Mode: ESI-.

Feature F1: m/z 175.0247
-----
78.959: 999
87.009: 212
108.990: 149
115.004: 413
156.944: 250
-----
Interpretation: Ion formula C6H7O6-; adduct and structure open. RT = 3.5 min Energy setting: 30.

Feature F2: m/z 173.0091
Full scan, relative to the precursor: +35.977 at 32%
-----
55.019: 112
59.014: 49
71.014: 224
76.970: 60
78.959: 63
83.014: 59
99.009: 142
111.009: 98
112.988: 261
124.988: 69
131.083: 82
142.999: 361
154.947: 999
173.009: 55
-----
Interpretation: Ion formula C6H5O6-; adduct and structure open. Class: Lactones. Confidence 1.00. RT = 3.5 min Energy setting: 40.
Peak formulas, by exact mass: 173.009 precursor; 142.999 C5H3O5- (loss of CH2O); 112.988 C4HO4- (loss of C2H4O2); 111.009 C5H3O3- (loss of CH2O3); 99.009 C4H3O3- (loss of C2H2O3); 83.014 C4H3O2- (loss of C2H2O4); 71.014 C3H3O2- (loss of C3H2O4); 59.014 C2H3O2- (loss of C4H2O4); 55.019 C3H3O- (loss of C3H2O5)

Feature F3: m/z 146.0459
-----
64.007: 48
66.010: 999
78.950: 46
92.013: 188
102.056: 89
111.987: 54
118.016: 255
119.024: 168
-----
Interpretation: Ion formula C5H8NO4-; adduct and structure open. This scan alone may not settle the call. RT = 3.5 min Energy setting: 50.

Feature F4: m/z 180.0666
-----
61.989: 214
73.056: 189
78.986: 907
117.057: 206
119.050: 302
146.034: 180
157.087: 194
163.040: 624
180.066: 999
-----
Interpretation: Ion formula C9H10NO3-; adduct and structure open. This scan alone may not settle the call. RT = 3.4 min Energy setting: 30.

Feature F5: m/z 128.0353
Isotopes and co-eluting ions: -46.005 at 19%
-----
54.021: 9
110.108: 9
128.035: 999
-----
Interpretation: Ion formula C5H6NO3-; adduct and structure open. This scan alone may not settle the call. RT = 3.6 min Energy setting: 20.

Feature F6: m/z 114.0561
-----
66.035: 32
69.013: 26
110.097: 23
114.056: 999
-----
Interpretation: Ion C5H8NO2-, likely [M-H]- of C5H9NO2; structure open. RT = 3.4 min Energy setting: 40.

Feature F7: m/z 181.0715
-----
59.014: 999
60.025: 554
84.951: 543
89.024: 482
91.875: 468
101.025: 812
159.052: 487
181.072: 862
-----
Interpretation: Tentatively Mannitol, OCC(O)C(O)C(O)C(O)CO or a related isomer (C6H14O6, [M-H]-). Class: Organooxygen compounds. Confidence 0.61. RT = 3.5 min Energy setting: 40.
Peak formulas, by exact mass: 181.072 precursor; 101.025 C4H5O3- (loss of C2H8O3); 89.024 C3H5O3- (loss of C3H8O3); 59.014 C2H3O2- (loss of C4H10O4)
Chance of each structure for C6H14O6 [M-H]-: Mannitol, OCC(O)C(O)C(O)C(O)CO (0.61); 3-(hydroxymethyl)pentane-1,2,3,4,5-pentol, OCC(O)C(O)(CO)C(O)CO (0.06); none of these (0.33)

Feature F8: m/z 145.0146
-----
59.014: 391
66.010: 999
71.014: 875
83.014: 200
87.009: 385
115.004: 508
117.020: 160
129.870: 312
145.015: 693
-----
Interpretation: Ion formula C5H5O5-; adduct and structure open. Confidence 1.00. The spectrum may be mixed. RT = 3.4 min Energy setting: 40.
Peak formulas, by exact mass: 145.015 precursor; 117.020 C4H5O4- (loss of CO); 115.004 C4H3O4- (loss of CH2O); 87.009 C3H3O3- (loss of C2H2O2); 83.014 C4H3O2- (loss of CH2O3); 71.014 C3H3O2- (loss of C2H2O3); 59.014 C2H3O2- (loss of C3H2O3)

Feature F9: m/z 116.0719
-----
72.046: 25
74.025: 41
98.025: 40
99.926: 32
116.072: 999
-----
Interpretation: Ion C5H10NO2-, likely [M-H]- of C5H11NO2; structure open. RT = 3.5 min Energy setting: 30.

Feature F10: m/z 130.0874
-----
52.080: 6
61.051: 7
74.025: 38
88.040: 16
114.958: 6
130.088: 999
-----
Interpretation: Ion C6H12NO2-, likely [M-H]- of C6H13NO2; structure open. Confidence 0.89. The spectrum may be mixed. RT = 3.5 min Energy setting: 20.
Peak formulas, by exact mass: 130.088 precursor; 88.040 C3H6NO2- (loss of C3H6); 74.025 C2H4NO2- (loss of C4H8)
Chance of each structure for C6H13NO2 [M-H]-: 2-(tert-butylamino)acetic acid, CC(C)(C)NCC(=O)O (0.16); butan-2-yl(methyl)carbamic acid, CCC(C)N(C)C(=O)O (0.03); 2-(butan-2-ylamino)acetic acid, CCC(C)NCC(=O)O (0.03); none of these (0.78)

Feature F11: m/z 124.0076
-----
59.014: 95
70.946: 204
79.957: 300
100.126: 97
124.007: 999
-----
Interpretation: Tentative composition C2H6NO3S-. Confidence 0.54. RT = 3.5 min Energy setting: 30.
Peak formulas, by exact mass: 124.007 precursor; 59.014 C2H3O2- (loss of H3NOS)
Chance of each structure for C2H7NO3S [M-H]-: Taurine, NCCS(=O)(=O)O (0.48); none of these (0.52)

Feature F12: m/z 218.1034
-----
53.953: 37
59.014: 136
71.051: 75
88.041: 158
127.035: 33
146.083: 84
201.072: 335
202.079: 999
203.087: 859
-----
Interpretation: Ion formula C9H16NO5-; adduct and structure open. Much of the strong signal is not assigned to this ion. RT = 3.4 min Energy setting: 50.

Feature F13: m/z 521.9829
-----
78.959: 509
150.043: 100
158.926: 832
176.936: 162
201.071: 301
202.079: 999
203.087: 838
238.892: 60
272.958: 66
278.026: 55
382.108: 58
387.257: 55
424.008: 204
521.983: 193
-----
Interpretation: Ion formula C10H15N5O14P3-; adduct and structure open. RT = 3.4 min Energy setting: 40.

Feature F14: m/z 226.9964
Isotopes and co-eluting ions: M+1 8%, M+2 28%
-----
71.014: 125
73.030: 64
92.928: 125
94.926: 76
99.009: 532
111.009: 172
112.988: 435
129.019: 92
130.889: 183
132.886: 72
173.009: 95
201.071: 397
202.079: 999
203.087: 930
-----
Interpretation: Ion formula C6H8ClO7-; adduct and structure open. Another ion of the same compound would help confirm this. Much of the strong signal is not assigned to this ion. RT = 3.4 min Energy setting: 40.

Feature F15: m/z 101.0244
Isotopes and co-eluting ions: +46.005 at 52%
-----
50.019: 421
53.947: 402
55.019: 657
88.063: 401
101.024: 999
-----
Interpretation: Ion formula C4H5O3-; adduct and structure open. May be an in-source fragment. RT = 3.5 min Energy setting: 40.

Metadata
Instrument: Thermo Orbitrap Exploris 120
Run type: pooled QC
Run details: chromatography: HILIC; Premier ZHILIC column (2.1 × 100 mm, 1.7 μm); material: Colon
Data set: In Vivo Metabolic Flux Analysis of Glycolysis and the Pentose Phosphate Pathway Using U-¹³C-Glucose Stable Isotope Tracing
